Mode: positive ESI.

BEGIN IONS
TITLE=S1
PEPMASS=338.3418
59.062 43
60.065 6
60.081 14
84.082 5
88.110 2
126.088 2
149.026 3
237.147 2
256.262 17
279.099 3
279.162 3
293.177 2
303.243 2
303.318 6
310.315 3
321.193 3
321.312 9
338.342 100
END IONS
Tentative composition C22H44NO+. This scan alone may not settle the call. Retention time: 3.0 min.

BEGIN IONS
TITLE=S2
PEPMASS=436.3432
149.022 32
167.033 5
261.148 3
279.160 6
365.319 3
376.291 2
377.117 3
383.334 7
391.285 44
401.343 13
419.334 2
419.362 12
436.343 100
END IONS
Tentative composition C26H46NO4+. This scan alone may not settle the call. Retention time: 3.0 min.

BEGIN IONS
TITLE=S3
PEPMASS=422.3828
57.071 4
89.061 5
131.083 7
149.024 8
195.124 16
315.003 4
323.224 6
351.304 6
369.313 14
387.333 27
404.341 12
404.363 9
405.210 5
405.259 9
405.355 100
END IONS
Ion C23H52NO5+, likely [M+NH4]+ of C23H48O5; structure open. This scan alone may not settle the call. Estimated probability 0.79. Retention time: 3.1 min.
Structure candidates for C23H48O5 [M+NH4]+, most likely first: 2-[2-[2-(2-pentadecoxyethoxy)ethoxy]ethoxy]ethanol, CCCCCCCCCCCCCCCOCCOCCOCCOCCO (45%); something else (55%)
Peak assignments: 57.071: C4H9+; 405.355: C23H49O5+ (loss of NH3)

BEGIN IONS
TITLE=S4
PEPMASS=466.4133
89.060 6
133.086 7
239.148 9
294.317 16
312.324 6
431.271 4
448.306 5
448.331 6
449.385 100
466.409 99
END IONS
Ion C25H56NO6+, likely [M+NH4]+ of C25H52O6; structure open. Likely class: Organooxygen compounds. This scan alone may not settle the call. Estimated probability 0.88. Retention time: 3.1 min.
Structure candidates for C25H52O6 [M+NH4]+, most likely first: CCCCCCCCCCCCCCCOCCOCCOCCOCCOCCO (44%); something else (56%)
Peak assignments: 239.148: C10H23O6+; 449.385: C25H53O6+ (loss of NH3); 466.409: C25H56NO6+ precursor

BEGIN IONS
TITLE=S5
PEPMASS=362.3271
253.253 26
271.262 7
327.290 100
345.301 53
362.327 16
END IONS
Likely the lipid MG 17:0 (C20H40O4, [M+NH4]+). Estimated probability 0.83. Retention time: 3.1 min.
Peak assignments: 253.253: C17H33O+ (loss of C3H11NO3); 271.262: C17H35O2+ (loss of C3H9NO2); 327.290: C20H39O3+ (loss of H2O + NH3); 345.301: C20H41O4+ (loss of NH3); 362.327: C20H44NO4+ precursor

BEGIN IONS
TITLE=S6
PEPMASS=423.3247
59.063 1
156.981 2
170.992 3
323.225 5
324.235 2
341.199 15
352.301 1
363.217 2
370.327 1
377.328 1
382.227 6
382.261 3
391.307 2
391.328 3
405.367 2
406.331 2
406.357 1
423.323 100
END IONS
Tentative composition C27H44NaO2+. This ion alone may not settle the call. Retention time: 3.2 min.

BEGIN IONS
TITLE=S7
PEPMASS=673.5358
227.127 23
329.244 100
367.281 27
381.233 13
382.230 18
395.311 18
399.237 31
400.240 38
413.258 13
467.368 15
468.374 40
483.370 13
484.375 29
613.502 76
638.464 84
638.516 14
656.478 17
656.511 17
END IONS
Precursor loses NH3 to 656.511. Formula: undetermined. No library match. Retention time: 3.3 min.

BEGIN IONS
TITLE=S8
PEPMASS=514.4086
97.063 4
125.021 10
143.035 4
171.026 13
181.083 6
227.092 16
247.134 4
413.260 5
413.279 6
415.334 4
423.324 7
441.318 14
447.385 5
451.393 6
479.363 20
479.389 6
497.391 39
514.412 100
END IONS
Tentative composition C29H56NO6+. This scan alone may not settle the call. Retention time: 3.2 min.

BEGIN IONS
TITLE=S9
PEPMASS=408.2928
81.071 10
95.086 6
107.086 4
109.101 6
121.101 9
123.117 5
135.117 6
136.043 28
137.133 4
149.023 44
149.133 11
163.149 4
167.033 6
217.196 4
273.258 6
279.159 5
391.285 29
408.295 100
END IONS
Ion C24H42NO2S+, likely [M+H]+ of C24H41NO2S; structure open. Retention time: 3.3 min.

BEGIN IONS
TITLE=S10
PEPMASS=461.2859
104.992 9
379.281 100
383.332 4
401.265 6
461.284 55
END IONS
Ranked ion formulas (unconfirmed): C22H41N2O8+ (score 0.26, explains 63%). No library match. Retention time: 2.8 min.

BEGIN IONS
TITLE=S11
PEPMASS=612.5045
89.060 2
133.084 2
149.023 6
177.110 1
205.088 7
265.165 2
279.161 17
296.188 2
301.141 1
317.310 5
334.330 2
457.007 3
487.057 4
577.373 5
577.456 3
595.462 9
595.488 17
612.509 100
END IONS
By mass alone: 89.060 C4H9O2+. Formula: undetermined. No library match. Retention time: 3.3 min.

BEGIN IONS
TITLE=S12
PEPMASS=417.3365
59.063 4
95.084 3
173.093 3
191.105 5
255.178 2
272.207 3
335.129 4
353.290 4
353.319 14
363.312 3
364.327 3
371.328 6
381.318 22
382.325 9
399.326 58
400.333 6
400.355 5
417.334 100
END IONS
Ion C27H45O3+, likely [M+H]+ of C27H44O3; structure open. This scan alone may not settle the call. Estimated probability 0.81. Retention time: 2.9 min.
Structure candidates for C27H44O3 [M+H]+, most likely first: Secalciferol, C=C1CCC(O)CC1=CC=C1CCCC2(C)C1CCC2C(C)CCC(O)C(C)(C)O (32%); Tacalcitol, C=C1C(=CC=C2CCCC3(C)C2CCC3C(C)CCC(O)C(C)C)CC(O)CC1O (25%); 3-hydroxy-5-cholestenoic acid, CC(CCCC(C)C1CCC2C3CC=C4CC(O)CCC4(C)C3CCC12C)C(=O)O (3%); something else (40%)
Peak assignments: 353.319: C26H41+ (loss of CH2O2 + H2O); 399.326: C27H43O2+ (loss of H2O); 400.333: C27H44O2+•; 417.334: C27H45O3+ precursor

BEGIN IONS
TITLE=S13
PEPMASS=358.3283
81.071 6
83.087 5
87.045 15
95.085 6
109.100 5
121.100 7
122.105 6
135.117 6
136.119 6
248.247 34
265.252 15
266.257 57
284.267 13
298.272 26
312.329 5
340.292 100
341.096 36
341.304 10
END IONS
By mass alone: 135.117 C10H15+, 95.085 C7H11+, 87.045 C4H7O2+. Formula: undetermined. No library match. Retention time: 2.8 min.

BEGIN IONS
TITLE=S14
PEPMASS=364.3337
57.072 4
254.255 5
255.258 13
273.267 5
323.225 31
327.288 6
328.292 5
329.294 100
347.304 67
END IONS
Tentative composition C20H47NO2P+. This ion alone may not settle the call. Retention time: 3.1 min.

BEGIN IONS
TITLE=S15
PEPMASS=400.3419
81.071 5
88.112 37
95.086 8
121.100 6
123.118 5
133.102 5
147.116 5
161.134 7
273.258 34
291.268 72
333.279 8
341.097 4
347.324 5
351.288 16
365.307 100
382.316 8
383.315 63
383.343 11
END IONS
Composition C23H46NO4+; not identified further. Estimated probability 1.00. Retention time: 3.0 min.
Peak assignments: 95.086: C7H11+; 133.102: C10H13+; 147.116: C11H15+; 273.258: C20H33+ (loss of C3H13NO4); 291.268: C20H35O+ (loss of C3H11NO3); 333.279: C22H37O2+ (loss of CH9NO2); 351.288: C22H39O3+ (loss of CH7NO); 383.315: C23H43O4+ (loss of NH3)

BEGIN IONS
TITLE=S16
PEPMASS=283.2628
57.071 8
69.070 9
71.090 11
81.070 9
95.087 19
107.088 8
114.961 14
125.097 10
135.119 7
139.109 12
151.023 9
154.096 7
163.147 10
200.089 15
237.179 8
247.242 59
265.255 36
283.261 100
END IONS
Composition C18H35O2+; not identified further. Retention time: 3.0 min.

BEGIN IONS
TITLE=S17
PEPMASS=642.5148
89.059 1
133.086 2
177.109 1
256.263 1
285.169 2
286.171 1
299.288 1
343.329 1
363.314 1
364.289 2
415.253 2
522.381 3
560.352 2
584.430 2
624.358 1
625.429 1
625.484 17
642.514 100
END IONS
Composition C33H72NO10+; not identified further. This scan alone may not settle the call. Retention time: 2.8 min.

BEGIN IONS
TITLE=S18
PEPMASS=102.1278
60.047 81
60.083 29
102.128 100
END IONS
Tentative composition C6H16N+. Retention time: 3.0 min.

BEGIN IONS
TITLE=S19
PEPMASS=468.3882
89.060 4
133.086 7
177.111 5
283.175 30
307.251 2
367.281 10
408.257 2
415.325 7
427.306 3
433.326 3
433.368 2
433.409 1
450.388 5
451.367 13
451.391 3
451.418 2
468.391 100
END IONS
[M+NH4]+ of C24H50O7; a weak lead is Hexaethylene glycol monododecyl ether, CCCCCCCCCCCCOCCOCCOCCOCCOCCOCCO or something close to it. Estimated probability 0.50. Retention time: 3.1 min.
Structure candidates for C24H50O7 [M+NH4]+, most likely first: Hexaethylene glycol monododecyl ether, CCCCCCCCCCCCOCCOCCOCCOCCOCCOCCO (40%); CC(C)CC(C)CC(OCCOCCOCCOCCOCCOCCO)C(C)(C)C (4%); something else (56%)
Peak assignments: 283.175: C12H27O7+ (loss of C12H27N); 468.391: C24H54NO7+ precursor

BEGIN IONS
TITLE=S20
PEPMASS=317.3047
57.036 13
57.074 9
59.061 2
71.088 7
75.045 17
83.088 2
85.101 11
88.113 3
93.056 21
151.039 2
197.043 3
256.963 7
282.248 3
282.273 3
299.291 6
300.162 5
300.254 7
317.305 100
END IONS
Composition C19H41O3+; not identified further. Retention time: 3.3 min.

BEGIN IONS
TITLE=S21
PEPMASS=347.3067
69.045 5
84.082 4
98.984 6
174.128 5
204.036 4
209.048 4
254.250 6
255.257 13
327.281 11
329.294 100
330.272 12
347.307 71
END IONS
Tentative composition C20H44O2P+. This scan alone may not settle the call. Retention time: 3.1 min.

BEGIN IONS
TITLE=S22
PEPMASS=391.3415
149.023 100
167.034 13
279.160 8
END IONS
Tentative composition C22H47O5+. This spectrum alone may not be enough to confirm it. Retention time: 3.0 min.

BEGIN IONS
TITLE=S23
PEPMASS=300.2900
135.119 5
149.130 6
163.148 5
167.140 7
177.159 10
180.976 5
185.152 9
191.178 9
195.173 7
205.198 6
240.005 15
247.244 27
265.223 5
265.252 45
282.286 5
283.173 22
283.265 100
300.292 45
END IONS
Composition C18H38NO2+; not identified further. This scan alone may not settle the call. Retention time: 3.3 min.

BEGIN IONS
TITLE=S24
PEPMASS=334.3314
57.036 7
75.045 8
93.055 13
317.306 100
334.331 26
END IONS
A weak lead: MG O-16:0, C19H40O3, [M+NH4]+. Estimated probability 0.68. Retention time: 3.3 min.
Peak assignments: 93.055: C3H9O3+; 317.306: C19H41O3+ (loss of NH3); 334.331: C19H44NO3+ precursor

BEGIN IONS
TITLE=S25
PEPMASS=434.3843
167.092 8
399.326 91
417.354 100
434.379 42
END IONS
Tentative composition C24H52NO5+. This ion alone may not settle the call. Retention time: 3.1 min.

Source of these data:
Organism: Mus musculus
This injection: treatment: adipocyte conditioned medium, palmitate + oleate; material: macrophages; genotype: RAGE knockout; method: QTOF positive mode
Title: Metabolomics Workbench ST000684 - GNPS - Effect of fatty acids on macrophage (wild type versus knockout) lipid levels
MassIVE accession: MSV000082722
